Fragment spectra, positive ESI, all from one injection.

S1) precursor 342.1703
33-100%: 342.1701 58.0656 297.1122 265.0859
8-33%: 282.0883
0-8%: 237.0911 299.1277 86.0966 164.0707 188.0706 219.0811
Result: Ion formula C20H24NO4+; adduct and structure open. Class: Aporphines. Retention time: 157 s.
Peaks:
  58.0656 C3H8N+
  86.0966 C5H12N+
  164.0707 C9H10NO2+
  188.0706 C11H10NO2+
  237.0911 C16H13O2+
  265.0859 C17H13O3+ loss of C3H11NO
  282.0883 C17H14O4+•
  297.1122 C18H17O4+ loss of C2H7N
  299.1277 C18H19O4+ loss of C2H5N
  342.1701 precursor
Candidates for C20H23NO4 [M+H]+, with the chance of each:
  Magnoflorine, COc1cc2c3c(c1[O-])-c1c(ccc(OC)c1O)CC3[N+](C)(C)CC2, p=0.30
  other, p=0.70

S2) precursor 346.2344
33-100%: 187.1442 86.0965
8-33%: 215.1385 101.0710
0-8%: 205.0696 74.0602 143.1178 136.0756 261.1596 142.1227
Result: [M+H]+ of C16H31N3O5; a weak lead is Thr-Ile-Leu, CCC(C)C(NC(=O)C(N)C(C)O)C(=O)NC(CC(C)C)C(=O)O or something close to it. Class: Polypeptides. Retention time: 165 s.
Peaks:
  74.0602 C3H8NO+
  86.0965 C5H12N+
  101.0710 C4H9N2O+
  136.0756 C8H10NO+
  142.1227 C8H16NO+
  143.1178 C7H15N2O+
  187.1442 C9H19N2O2+
  215.1385 C10H19N2O3+
  261.1596 C15H21N2O2+ loss of CH11NO3
Candidates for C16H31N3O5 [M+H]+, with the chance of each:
  Thr-Ile-Leu, CCC(C)C(NC(=O)C(N)C(C)O)C(=O)NC(CC(C)C)C(=O)O, p=0.09
  Thr-Ile-Ile, CCC(C)C(NC(=O)C(NC(=O)C(N)C(C)O)C(C)CC)C(=O)O, p=0.05
  Thr-Leu-Leu, CC(C)CC(NC(=O)C(CC(C)C)NC(=O)C(N)C(C)O)C(=O)O, p=0.05
  Thr-Leu-Ile, CCC(C)C(NC(=O)C(CC(C)C)NC(=O)C(N)C(C)O)C(=O)O, p=0.04
  other, p=0.77

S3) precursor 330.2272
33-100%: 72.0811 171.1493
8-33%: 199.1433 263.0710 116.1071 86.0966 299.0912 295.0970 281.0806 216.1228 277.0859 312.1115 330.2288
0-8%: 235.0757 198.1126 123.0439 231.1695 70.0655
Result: Ion formula C17H32NO5+; adduct and structure open. This scan alone may not settle the call. Retention time: 152 s.

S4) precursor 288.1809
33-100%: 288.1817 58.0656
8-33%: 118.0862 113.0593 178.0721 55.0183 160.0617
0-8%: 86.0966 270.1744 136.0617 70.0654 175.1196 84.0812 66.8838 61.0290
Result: Best ion formula, uncertain: C14H26NO5+. Retention time: 168 s.
Peaks:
  55.0183 C3H3O+
  58.0656 C3H8N+
  61.0290 C2H5O2+
  70.0654 C4H8N+
  84.0812 C5H10N+
  86.0966 C5H12N+
  113.0593 C6H9O2+
  118.0862 C5H12NO2+
  178.0721 C6H12NO5+
  288.1817 precursor

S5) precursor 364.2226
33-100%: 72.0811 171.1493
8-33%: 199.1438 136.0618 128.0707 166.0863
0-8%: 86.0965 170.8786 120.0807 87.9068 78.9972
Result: [M+H]+ of C19H29N3O4; probably Val-Val-Phe, CC(C)C(N)C(=O)NC(C(=O)NC(Cc1ccccc1)C(=O)O)C(C)C or a near isomer. Class: Polypeptides. Retention time: 171 s.
Peaks:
  72.0811 C4H10N+
  86.0965 C5H12N+
  120.0807 C8H10N+
  128.0707 C6H10NO2+
  166.0863 C9H12NO2+
  171.1493 C9H19N2O+
  199.1438 C10H19N2O2+
Candidates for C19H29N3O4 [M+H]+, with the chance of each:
  Val-Val-Phe, CC(C)C(N)C(=O)NC(C(=O)NC(Cc1ccccc1)C(=O)O)C(C)C, p=0.74
  other, p=0.26

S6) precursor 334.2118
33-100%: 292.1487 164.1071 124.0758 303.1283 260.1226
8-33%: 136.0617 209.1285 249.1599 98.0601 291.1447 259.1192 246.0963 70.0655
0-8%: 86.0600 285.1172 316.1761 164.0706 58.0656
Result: Best ion formula, uncertain: C18H28N3O3+. This scan alone may not settle the call. Retention time: 172 s.

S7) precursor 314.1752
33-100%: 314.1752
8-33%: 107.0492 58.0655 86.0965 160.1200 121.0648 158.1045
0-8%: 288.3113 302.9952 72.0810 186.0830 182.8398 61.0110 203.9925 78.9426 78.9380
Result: Best ion formula, uncertain: C19H24NO3+. Retention time: 168 s.

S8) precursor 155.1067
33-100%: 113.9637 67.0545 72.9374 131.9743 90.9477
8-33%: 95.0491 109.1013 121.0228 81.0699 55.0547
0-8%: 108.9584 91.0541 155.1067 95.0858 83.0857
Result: Ion C9H15O2+, likely [M+H]+ of C9H14O2; structure open. Much of the strong signal is not assigned to this ion. Retention time: 161 s.

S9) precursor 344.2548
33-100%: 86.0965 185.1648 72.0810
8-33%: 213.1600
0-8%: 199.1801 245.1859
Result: [M+H]+ of C17H33N3O4; a weak lead is Val-Leu-Ile, CCC(C)C(NC(=O)C(CC(C)C)NC(=O)C(N)C(C)C)C(=O)O or something close to it. Class: Polypeptides. Retention time: 170 s.
Peaks:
  72.0810 C4H10N+
  86.0965 C5H12N+
  185.1648 C10H21N2O+
  199.1801 C11H23N2O+
  213.1600 C11H21N2O2+
  245.1859 C12H25N2O3+ loss of C5H9NO
Candidates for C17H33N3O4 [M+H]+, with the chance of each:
  Val-Ile-Ile, CCC(C)C(NC(=O)C(NC(=O)C(N)C(C)C)C(C)CC)C(=O)O, p=0.06
  Val-Ile-Leu, CCC(C)C(NC(=O)C(N)C(C)C)C(=O)NC(CC(C)C)C(=O)O, p=0.04
  Val-Leu-Ile, CCC(C)C(NC(=O)C(CC(C)C)NC(=O)C(N)C(C)C)C(=O)O, p=0.03
  other, p=0.87

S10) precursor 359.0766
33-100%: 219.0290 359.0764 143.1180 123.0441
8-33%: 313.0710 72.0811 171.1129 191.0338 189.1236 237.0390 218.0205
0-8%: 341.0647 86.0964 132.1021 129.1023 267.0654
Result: Best ion formula, uncertain: C18H15O8+. Retention time: 146 s.
Peaks:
  123.0441 C7H7O2+
  191.0338 C10H7O4+
  219.0290 C11H7O5+
  237.0390 C11H9O6+
  267.0654 C16H11O4+ loss of C2H4O4
  313.0710 C17H13O6+ loss of CH2O2
  341.0647 C18H13O7+ loss of H2O
  359.0764 precursor
Candidates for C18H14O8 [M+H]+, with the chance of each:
  O=c1oc2cc(O)c3c(c2cc1O)OC(c1ccc(O)c(O)c1)C(O)C3, p=0.06
  O=c1ccc2c(O)cc3c(c2o1)C(O)C(O)C(c1ccc(O)c(O)c1)O3 (in silico), p=0.04
  other, p=0.90

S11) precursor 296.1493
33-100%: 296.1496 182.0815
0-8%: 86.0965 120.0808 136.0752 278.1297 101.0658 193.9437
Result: Ion C15H22NO5+, likely [M+H]+ of C15H21NO5; structure open. Retention time: 152 s.
Peaks:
  86.0965 C5H12N+
  120.0808 C8H10N+
  136.0752 C8H10NO+
  182.0815 C9H12NO3+
  296.1496 precursor
Candidates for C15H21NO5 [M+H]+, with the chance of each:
  COCC(C)CC(=O)NC(Cc1ccc(O)cc1)C(=O)O, p=0.16
  CCC(C)(OC)C(=O)NC(Cc1ccc(O)cc1)C(=O)O, p=0.12
  2-(2-ethoxybutanoylamino)-3-(4-hydroxyphenyl)propanoic acid, CCOC(CC)C(=O)NC(Cc1ccc(O)cc1)C(=O)O, p=0.08
  other, p=0.64

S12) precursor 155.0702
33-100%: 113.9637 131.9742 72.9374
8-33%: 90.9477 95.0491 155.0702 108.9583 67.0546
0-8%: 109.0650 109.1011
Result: Ion formula C8H11O3+; adduct and structure open. Much of the strong signal is not assigned to this ion. Retention time: 165 s.

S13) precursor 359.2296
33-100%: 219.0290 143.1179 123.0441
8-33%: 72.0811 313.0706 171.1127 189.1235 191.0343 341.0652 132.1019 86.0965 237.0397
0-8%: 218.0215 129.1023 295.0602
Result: Ion C16H31N4O5+, likely [M+H]+ of C16H30N4O5; structure open. This scan alone may not settle the call. Retention time: 145 s.
Peaks:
  72.0811 C4H10N+
  86.0965 C5H12N+
  123.0441 C7H7O2+
  129.1023 C6H13N2O+
  132.1019 C6H14NO2+
  143.1179 C7H15N2O+
  171.1127 C8H15N2O2+
  189.1235 C8H17N2O3+
  191.0343 C10H7O4+
Candidates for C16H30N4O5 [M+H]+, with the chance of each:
  Gln-Val-Leu, CC(C)CC(NC(=O)C(NC(=O)C(N)CCC(N)=O)C(C)C)C(=O)O, p=0.15
  other, p=0.85

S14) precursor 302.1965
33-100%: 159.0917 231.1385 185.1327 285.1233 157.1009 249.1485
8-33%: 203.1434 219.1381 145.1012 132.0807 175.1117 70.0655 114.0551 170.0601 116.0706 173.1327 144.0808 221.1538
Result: Ion formula C15H28NO5+; adduct and structure open. Retention time: 151 s.
Peaks:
  157.1009 C12H13+
  173.1327 C13H17+
  175.1117 C12H15O+
  185.1327 C14H17+
  203.1434 C14H19O+ loss of CH9NO4
  219.1381 C14H19O2+ loss of CH9NO3
  221.1538 C14H21O2+ loss of CH7NO3
  231.1385 C15H19O2+ loss of H9NO3
  249.1485 C15H21O3+ loss of 2 H2O + NH3

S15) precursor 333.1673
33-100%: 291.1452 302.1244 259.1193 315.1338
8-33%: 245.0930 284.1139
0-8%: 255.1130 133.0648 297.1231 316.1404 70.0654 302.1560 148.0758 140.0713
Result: Neutral losses: CH5N to 302.1244. Fragments with one fitting formula: 70.0654 C4H8N+. Formula candidates: C15H29N2O2S2+, score 0.10. Retention time: 175 s.

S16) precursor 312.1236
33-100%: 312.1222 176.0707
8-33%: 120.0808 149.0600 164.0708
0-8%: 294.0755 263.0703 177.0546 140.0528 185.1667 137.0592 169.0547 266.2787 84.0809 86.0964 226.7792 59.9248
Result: Best ion formula, uncertain: C18H18NO4+. This scan alone may not settle the call. Retention time: 175 s.
Peaks:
  84.0809 C5H10N+
  120.0808 C8H10N+
  137.0592 C8H9O2+
  149.0600 C9H9O2+
  164.0708 C9H10NO2+
  176.0707 C10H10NO2+
  177.0546 C10H9O3+
  263.0703 C17H11O3+ loss of CH7NO
  312.1222 precursor
Candidates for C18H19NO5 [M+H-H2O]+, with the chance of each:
  N-trans-Feruloyloctopamine, COc1cc(C=CC(=O)NCC(O)c2ccc(O)cc2)ccc1O, p=0.30
  COc1ccc(C=CC(=O)NCC(O)c2ccc(O)cc2)cc1O, p=0.03
  other, p=0.67

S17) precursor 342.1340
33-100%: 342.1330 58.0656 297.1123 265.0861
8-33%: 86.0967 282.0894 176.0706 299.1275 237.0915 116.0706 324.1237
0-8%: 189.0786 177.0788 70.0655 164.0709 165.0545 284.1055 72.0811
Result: Ion formula C19H20NO5+; adduct and structure open. This scan alone may not settle the call. Retention time: 153 s.
Peaks:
  58.0656 C3H8N+
  70.0655 C4H8N+
  72.0811 C4H10N+
  86.0967 C5H12N+
  116.0706 C5H10NO2+
  164.0709 C9H10NO2+
  165.0545 C9H9O3+
  176.0706 C10H10NO2+
  237.0915 C16H13O2+
  265.0861 C17H13O3+ loss of C2H7NO2
  282.0894 C17H14O4+•
  297.1123 C18H17O4+ loss of CH3NO
  299.1275 C18H19O4+ loss of HNCO
  324.1237 C19H18NO4+ loss of H2O
  342.1330 precursor

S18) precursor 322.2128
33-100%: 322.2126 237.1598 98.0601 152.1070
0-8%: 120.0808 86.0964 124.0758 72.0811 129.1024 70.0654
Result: Ion C17H28N3O3+, likely [M+H]+ of C17H27N3O3; structure open. Retention time: 152 s.
Peaks:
  70.0654 C4H8N+
  72.0811 C4H10N+
  86.0964 C5H12N+
  98.0601 C5H8NO+
  120.0808 C8H10N+
  124.0758 C7H10NO+
  129.1024 C6H13N2O+
  152.1070 C9H14NO+
  237.1598 C13H21N2O2+ loss of C4H7NO
  322.2126 precursor

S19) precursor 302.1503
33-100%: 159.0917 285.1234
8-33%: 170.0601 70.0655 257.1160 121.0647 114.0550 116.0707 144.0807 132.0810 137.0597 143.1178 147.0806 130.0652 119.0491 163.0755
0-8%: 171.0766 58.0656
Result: [M+H]+ of C16H19N3O3; probably trp-pro, NC(Cc1c[nH]c2ccccc12)C(=O)N1CCCC1C(=O)O or a near isomer. Class: Carboxylic acids and derivatives. Retention time: 154 s.
Peaks:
  58.0656 C3H8N+
  70.0655 C4H8N+
  114.0550 C5H8NO2+
  116.0707 C5H10NO2+
  119.0491 C8H7O+
  121.0647 C8H9O+
  130.0652 C9H8N+
  132.0810 C9H10N+
  137.0597 C8H9O2+
  143.1178 C7H15N2O+
  144.0807 C10H10N+
  147.0806 C10H11O+
  159.0917 C10H11N2+
  163.0755 C10H11O2+
  170.0601 C11H8NO+
  171.0766 C7H11N2O3+
  257.1160 C14H15N3O2+•
  285.1234 C16H17N2O3+ loss of NH3
Candidates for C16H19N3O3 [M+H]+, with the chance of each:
  trp-pro, NC(Cc1c[nH]c2ccccc12)C(=O)N1CCCC1C(=O)O, p=0.90
  other, p=0.10

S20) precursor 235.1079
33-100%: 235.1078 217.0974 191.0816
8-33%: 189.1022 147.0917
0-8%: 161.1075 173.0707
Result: Tentatively 4-(2-hydroxyethyl)-6,7-dimethyl-1H-quinoxaline-2,3-dione, Cc1cc2[nH]c(=O)c(=O)n(CCO)c2cc1C (C12H14N2O3, [M+H]+). Retention time: 177 s.
Peaks:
  147.0917 C9H11N2+ loss of C3H4O3
  161.1075 C10H13N2+ loss of C2H2O3
  173.0707 C10H9N2O+ loss of C2H6O2
  189.1022 C11H13N2O+ loss of CH2O2
  191.0816 C10H11N2O2+ loss of C2H4O
  217.0974 C12H13N2O2+ loss of H2O
  235.1078 precursor
Candidates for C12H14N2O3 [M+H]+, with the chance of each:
  4-(2-hydroxyethyl)-6,7-dimethyl-1H-quinoxaline-2,3-dione, Cc1cc2[nH]c(=O)c(=O)n(CCO)c2cc1C, p=0.59
  other, p=0.41

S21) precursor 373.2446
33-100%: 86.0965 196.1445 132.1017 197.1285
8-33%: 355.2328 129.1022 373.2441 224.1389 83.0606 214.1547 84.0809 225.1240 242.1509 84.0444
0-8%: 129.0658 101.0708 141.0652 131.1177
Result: [M+H]+ of C17H32N4O5; a weak lead is Gln-Leu-Ile, CCC(C)C(NC(=O)C(CC(C)C)NC(=O)C(N)CCC(N)=O)C(=O)O or something close to it. Class: Carboxylic acids and derivatives. Retention time: 163 s.
Peaks:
  83.0606 C4H7N2+
  84.0444 C4H6NO+
  84.0809 C5H10N+
  86.0965 C5H12N+
  101.0708 C4H9N2O+
  129.0658 C5H9N2O2+
  129.1022 C6H13N2O+
  131.1177 C6H15N2O+
  132.1017 C6H14NO2+
  141.0652 C6H9N2O2+
  196.1445 C10H18N3O+
  197.1285 C10H17N2O2+
  214.1547 C10H20N3O2+
  224.1389 C11H18N3O2+
  225.1240 C11H17N2O3+
  373.2441 precursor

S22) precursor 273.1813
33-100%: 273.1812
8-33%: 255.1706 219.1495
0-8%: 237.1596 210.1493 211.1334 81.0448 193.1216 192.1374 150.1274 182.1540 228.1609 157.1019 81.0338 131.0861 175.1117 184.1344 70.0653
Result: Ion C13H25N2O4+, likely [M+H]+ of C13H24N2O4; structure open. Retention time: 146 s.
Peaks:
  70.0653 C4H8N+
  81.0338 C5H5O+
  81.0448 C4H5N2+
  150.1274 C10H16N+
  157.1019 C12H13+
  175.1117 C12H15O+ loss of CH10N2O3
  182.1540 C11H20NO+ loss of C2H5NO3
  192.1374 C12H18NO+ loss of CH7NO3
  193.1216 C12H17O2+ loss of CH8N2O2
  210.1493 C12H20NO2+ loss of CH5NO2
  211.1334 C12H19O3+ loss of CH6N2O
  219.1495 C13H19N2O+ loss of 3 H2O
  237.1596 C13H21N2O2+ loss of 2 H2O
  255.1706 C13H23N2O3+ loss of H2O
  273.1812 precursor

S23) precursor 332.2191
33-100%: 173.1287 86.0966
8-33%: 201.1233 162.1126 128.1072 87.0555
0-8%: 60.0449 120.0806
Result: [M+H]+ of C15H29N3O5; a weak lead is Ser-Ile-Leu, CCC(C)C(NC(=O)C(N)CO)C(=O)NC(CC(C)C)C(=O)O or something close to it. Class: Carboxylic acids and derivatives. Retention time: 160 s.
Peaks:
  60.0449 C2H6NO+
  86.0966 C5H12N+
  87.0555 C3H7N2O+
  120.0806 C8H10N+
  128.1072 C7H14NO+
  162.1126 C7H16NO3+
  173.1287 C8H17N2O2+
  201.1233 C9H17N2O3+
Candidates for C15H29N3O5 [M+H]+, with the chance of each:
  Ser-Ile-Ile, CCC(C)C(NC(=O)C(NC(=O)C(N)CO)C(C)CC)C(=O)O, p=0.16
  Ser-Ile-Leu, CCC(C)C(NC(=O)C(N)CO)C(=O)NC(CC(C)C)C(=O)O, p=0.10
  Ser-Leu-Leu, CC(C)CC(NC(=O)C(CC(C)C)NC(=O)C(N)CO)C(=O)O, p=0.04
  Ser-Leu-Ile, CCC(C)C(NC(=O)C(CC(C)C)NC(=O)C(N)CO)C(=O)O, p=0.04
  other, p=0.66

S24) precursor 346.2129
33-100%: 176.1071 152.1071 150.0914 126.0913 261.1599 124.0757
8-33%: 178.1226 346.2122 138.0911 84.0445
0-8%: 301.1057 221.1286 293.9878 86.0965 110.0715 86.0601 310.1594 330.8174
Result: Best ion formula, uncertain: C19H28N3O3+. Retention time: 148 s.
Peaks:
  84.0445 C4H6NO+
  86.0601 C4H8NO+
  86.0965 C5H12N+
  110.0715 C5H8N3+
  124.0757 C7H10NO+
  126.0913 C7H12NO+
  138.0911 C8H12NO+
  150.0914 C9H12NO+
  152.1071 C9H14NO+
  176.1071 C11H14NO+
  178.1226 C11H16NO+
  221.1286 C12H17N2O2+
  261.1599 C15H21N2O2+ loss of C4H7NO
  346.2122 precursor

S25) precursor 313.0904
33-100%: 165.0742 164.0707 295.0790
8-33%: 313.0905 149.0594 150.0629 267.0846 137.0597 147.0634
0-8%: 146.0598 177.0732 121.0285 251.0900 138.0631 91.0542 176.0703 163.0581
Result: Neutral losses: H2O to 295.0790, CH2O2 to 267.0846. Fragments with one fitting formula: 146.0598 C9H8NO+, 137.0597 C8H9O2+, 91.0542 C7H7+. Retention time: 149 s.

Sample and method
Source given for the study: environmental samples
Mass spectrometer: Q Exactive
Preparation in this study: Extraction in 7:3 MeOH:water (bulk) or 9:1 ethanol:water (swabs), Oasis HLB SPE, Vanquish UHPLC Kinetex C18, Q Exactive positive-mode DDA.
Sample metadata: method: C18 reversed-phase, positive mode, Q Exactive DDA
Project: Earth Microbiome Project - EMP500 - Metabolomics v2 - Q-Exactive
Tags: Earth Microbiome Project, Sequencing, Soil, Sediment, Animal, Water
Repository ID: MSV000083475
